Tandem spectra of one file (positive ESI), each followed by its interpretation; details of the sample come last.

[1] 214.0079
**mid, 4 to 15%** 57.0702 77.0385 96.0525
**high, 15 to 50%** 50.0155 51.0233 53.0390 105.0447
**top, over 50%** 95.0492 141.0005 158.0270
Formula candidates: C8H9NO2PS+, score 0.20. tR 8.2 min.

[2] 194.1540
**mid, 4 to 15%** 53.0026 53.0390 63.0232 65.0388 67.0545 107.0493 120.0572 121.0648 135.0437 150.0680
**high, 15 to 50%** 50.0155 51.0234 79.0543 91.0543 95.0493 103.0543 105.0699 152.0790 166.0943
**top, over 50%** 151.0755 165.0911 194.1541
Tentative composition C12H20NO+. Confidence 0.50. tR 8.3 min.
Peak formulas, by exact mass: 50.0155: C4H2+•; 51.0234: C4H3+; 53.0026: C3HO+; 53.0390: C4H5+; 63.0232: C5H3+; 65.0388: C5H5+; 67.0545: C5H7+; 79.0543: C6H7+; 91.0543: C7H7+; 95.0493: C6H7O+ (loss of C6H13N); 103.0543: C8H7+ (loss of C4H13NO); 105.0699: C8H9+ (loss of C4H11NO); 107.0493: C7H7O+ (loss of C5H13N); 121.0648: C8H9O+ (loss of C4H11N); 194.1541: C12H20NO+ (precursor)

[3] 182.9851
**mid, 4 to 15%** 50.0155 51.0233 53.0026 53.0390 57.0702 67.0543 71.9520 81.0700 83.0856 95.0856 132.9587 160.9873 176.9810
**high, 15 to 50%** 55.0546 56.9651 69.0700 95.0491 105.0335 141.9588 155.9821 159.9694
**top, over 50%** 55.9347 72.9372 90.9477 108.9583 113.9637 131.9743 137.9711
Reads as inorganic or metal-containing ion. Confidence 0.80. tR 8.2 min.

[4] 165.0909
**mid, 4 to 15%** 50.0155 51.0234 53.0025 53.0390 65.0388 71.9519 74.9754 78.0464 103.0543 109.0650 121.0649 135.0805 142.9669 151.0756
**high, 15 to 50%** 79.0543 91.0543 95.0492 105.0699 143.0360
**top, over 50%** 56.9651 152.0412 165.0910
Composition C10H13O2+; not identified further. tR 8.3 min.

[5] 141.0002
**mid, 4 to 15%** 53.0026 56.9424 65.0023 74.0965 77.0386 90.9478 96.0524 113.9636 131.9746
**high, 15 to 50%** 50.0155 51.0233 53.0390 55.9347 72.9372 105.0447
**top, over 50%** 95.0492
Composition C6H5O2S+; not identified further. Much of the strong signal is not assigned to this ion. tR 8.2 min.

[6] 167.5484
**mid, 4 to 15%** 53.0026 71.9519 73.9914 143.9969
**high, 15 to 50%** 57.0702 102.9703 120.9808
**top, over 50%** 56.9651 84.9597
Reads as inorganic or metal-containing ion. Confidence 0.80. tR 8.2 min.

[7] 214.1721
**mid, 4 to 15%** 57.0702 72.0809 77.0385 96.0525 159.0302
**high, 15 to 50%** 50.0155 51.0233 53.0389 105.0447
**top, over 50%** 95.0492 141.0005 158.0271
No annotation. tR 8.2 min.

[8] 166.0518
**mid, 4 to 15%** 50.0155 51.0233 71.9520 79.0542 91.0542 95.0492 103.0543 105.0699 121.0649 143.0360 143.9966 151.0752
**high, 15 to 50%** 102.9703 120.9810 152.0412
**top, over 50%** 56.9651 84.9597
Reads as calcium adduct ion (CaC5H10N4+). Confidence 0.59. tR 8.3 min.

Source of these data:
Source: Homo sapiens
Acquired on: Q Exactive
Material: plasma
Clinical group: first episode psychosis
Project: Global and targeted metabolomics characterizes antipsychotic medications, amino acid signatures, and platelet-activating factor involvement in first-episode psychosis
